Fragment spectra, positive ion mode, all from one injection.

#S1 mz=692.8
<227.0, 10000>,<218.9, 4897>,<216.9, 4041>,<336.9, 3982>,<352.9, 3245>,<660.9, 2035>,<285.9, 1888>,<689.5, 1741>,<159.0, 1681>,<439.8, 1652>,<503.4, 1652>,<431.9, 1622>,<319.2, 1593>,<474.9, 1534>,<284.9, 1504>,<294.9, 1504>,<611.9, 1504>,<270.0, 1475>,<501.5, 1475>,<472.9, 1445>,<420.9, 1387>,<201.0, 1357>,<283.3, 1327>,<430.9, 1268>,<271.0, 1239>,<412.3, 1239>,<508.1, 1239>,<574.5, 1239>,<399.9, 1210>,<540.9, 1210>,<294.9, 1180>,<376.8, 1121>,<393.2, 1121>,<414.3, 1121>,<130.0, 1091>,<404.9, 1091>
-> Likely inorganic or metal-containing ion. RT 11.6 min.

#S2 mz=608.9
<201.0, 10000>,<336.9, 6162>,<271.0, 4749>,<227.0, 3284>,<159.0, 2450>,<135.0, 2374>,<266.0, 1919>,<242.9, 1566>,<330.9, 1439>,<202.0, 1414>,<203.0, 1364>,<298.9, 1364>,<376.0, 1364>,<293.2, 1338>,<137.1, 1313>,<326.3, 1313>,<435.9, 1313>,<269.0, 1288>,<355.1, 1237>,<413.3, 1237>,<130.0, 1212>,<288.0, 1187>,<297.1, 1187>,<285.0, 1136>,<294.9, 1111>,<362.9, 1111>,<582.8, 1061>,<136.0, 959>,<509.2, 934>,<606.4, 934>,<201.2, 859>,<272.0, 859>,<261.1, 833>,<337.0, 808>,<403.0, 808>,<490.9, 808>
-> Likely inorganic or metal-containing ion. RT 11.7 min.

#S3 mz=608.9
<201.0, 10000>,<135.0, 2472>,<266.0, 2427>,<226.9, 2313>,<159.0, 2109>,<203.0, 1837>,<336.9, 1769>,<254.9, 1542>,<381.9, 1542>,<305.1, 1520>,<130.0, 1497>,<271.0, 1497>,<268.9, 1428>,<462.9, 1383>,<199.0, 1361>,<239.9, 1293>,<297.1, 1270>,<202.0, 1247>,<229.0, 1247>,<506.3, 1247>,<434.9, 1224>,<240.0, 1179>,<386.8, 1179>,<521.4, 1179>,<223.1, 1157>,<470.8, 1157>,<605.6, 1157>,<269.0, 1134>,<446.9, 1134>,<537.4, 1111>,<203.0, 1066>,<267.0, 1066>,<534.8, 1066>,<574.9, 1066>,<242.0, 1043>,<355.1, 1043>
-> Likely inorganic or metal-containing ion. RT 11.7 min.

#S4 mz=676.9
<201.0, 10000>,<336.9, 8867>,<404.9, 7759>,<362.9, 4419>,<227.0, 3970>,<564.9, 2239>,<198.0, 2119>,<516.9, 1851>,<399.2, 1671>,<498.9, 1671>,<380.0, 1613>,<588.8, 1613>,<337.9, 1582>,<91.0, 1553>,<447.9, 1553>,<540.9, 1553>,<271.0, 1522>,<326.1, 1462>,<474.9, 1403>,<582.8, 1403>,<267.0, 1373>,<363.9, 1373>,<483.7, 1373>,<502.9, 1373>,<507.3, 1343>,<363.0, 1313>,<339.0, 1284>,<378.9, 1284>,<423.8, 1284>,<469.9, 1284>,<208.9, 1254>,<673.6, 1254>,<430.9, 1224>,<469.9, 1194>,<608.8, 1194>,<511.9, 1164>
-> Likely inorganic or metal-containing ion. RT 11.8 min.

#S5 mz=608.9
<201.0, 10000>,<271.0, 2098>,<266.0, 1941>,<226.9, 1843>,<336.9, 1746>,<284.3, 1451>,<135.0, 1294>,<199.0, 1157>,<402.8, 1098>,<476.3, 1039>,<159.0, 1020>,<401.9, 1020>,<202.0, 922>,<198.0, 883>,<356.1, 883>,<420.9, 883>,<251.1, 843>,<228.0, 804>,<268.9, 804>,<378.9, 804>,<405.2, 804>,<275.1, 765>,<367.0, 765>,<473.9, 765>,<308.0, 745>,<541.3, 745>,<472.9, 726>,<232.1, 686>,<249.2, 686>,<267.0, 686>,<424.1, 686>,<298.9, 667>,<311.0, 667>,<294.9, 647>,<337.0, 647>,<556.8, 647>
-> Likely inorganic or metal-containing ion. RT 11.8 min.

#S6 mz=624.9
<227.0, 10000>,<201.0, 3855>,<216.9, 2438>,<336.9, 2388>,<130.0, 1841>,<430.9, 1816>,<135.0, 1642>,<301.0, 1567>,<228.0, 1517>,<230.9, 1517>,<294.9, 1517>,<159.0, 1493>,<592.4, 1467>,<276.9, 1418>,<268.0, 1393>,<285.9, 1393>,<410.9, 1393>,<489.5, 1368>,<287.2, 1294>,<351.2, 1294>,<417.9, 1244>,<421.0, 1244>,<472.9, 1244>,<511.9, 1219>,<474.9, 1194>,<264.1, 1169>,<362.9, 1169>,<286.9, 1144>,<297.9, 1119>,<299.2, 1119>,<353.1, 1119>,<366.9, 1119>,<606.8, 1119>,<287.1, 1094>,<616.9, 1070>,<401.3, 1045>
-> Likely inorganic or metal-containing ion. RT 11.9 min.

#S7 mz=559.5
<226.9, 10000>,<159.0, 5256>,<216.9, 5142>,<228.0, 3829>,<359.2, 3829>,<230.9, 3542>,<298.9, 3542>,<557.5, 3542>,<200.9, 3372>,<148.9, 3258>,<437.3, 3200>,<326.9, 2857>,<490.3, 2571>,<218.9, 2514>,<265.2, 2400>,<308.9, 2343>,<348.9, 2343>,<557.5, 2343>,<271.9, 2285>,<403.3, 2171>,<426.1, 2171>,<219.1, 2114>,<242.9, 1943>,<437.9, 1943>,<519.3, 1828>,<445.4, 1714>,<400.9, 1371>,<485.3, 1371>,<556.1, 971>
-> Likely inorganic or metal-containing ion. RT 12.0 min.

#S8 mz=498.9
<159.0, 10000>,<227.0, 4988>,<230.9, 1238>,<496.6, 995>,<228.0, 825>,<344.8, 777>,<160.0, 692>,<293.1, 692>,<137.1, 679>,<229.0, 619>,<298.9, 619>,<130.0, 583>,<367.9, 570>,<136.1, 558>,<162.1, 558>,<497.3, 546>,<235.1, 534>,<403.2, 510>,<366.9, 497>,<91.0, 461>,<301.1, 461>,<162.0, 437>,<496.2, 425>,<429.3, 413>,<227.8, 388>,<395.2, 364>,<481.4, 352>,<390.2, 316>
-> Likely inorganic or metal-containing ion. RT 12.0 min.

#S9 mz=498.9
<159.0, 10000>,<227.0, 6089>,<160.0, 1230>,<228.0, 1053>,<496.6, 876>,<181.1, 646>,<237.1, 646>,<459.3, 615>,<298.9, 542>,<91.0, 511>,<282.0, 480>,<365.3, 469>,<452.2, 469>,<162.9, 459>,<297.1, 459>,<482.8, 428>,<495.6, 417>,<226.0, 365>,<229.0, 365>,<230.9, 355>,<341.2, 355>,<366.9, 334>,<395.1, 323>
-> Likely inorganic or metal-containing ion. RT 12.0 min.

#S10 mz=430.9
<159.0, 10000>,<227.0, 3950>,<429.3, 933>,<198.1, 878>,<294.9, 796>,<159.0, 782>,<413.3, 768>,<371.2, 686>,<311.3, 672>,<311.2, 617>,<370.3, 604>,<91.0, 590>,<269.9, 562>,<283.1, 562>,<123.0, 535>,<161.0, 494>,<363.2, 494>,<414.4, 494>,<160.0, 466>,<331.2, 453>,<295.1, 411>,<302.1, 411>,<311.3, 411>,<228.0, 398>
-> Likely inorganic or metal-containing ion. RT 12.1 min.

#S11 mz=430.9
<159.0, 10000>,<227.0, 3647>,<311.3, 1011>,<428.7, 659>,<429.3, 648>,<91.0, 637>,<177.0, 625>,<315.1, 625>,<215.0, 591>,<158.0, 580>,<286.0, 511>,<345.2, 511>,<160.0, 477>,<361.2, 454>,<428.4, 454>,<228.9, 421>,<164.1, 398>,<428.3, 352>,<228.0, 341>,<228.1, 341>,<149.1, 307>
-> Likely inorganic or metal-containing ion. RT 12.1 min.

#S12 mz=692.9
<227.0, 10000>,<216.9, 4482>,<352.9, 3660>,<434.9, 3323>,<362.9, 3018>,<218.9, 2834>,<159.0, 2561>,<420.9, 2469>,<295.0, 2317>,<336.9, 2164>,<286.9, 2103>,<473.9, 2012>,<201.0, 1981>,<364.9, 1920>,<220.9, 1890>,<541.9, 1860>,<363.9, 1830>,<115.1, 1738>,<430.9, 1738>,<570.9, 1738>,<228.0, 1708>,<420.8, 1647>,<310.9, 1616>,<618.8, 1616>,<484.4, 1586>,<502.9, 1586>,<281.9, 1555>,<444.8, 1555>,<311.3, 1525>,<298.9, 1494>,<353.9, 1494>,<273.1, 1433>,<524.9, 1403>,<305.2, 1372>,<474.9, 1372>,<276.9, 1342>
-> Likely inorganic or metal-containing ion. RT 12.1 min.

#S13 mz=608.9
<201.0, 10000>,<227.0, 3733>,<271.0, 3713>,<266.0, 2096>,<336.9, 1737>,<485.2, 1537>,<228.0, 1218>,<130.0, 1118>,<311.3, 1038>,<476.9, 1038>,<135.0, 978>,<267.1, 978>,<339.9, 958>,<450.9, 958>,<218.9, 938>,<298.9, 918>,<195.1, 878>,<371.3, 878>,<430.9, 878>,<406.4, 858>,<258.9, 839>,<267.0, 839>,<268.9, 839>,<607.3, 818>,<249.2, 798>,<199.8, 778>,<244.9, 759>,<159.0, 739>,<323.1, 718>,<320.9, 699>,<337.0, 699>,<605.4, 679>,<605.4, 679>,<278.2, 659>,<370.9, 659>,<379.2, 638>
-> Likely inorganic or metal-containing ion. RT 12.2 min.

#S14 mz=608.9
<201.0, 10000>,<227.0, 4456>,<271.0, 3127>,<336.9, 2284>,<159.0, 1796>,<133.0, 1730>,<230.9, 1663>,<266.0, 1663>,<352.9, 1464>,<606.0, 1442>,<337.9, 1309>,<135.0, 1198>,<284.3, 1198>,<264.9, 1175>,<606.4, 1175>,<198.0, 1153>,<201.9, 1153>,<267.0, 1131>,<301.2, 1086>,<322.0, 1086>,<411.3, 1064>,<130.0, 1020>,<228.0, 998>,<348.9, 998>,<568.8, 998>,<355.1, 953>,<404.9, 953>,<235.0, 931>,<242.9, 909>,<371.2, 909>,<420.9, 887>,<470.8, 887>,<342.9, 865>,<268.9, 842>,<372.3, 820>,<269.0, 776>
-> Likely inorganic or metal-containing ion. RT 12.3 min.

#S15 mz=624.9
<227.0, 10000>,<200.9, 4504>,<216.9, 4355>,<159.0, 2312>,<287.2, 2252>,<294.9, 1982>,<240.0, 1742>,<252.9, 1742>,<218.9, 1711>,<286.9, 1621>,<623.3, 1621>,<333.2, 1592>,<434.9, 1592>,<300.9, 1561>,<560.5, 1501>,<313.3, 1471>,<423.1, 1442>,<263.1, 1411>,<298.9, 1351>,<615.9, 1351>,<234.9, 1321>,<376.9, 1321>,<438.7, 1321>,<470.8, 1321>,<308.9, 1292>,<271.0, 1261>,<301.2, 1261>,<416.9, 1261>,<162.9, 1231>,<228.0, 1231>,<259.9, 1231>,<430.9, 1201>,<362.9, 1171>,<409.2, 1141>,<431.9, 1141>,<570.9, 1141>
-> Likely inorganic or metal-containing ion. RT 12.3 min.

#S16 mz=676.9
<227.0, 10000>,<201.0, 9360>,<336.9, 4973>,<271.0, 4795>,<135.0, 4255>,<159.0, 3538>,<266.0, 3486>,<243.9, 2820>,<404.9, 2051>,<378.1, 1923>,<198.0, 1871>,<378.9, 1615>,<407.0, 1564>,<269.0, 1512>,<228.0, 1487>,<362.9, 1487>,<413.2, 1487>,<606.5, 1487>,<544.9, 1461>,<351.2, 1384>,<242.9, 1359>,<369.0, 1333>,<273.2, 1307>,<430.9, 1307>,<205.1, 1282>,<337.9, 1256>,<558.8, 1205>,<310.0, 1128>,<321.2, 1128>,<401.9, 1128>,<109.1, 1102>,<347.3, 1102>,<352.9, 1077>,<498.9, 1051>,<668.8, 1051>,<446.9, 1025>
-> Likely inorganic or metal-containing ion. RT 12.4 min.

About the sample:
Source: Porites compressa
Instrument: maXis
Sample: method: maXis; material: coral; health: bleached
Data set: Coral Workshop Data Hawaii Institute of Marine Biology
Keywords: coral
MassIVE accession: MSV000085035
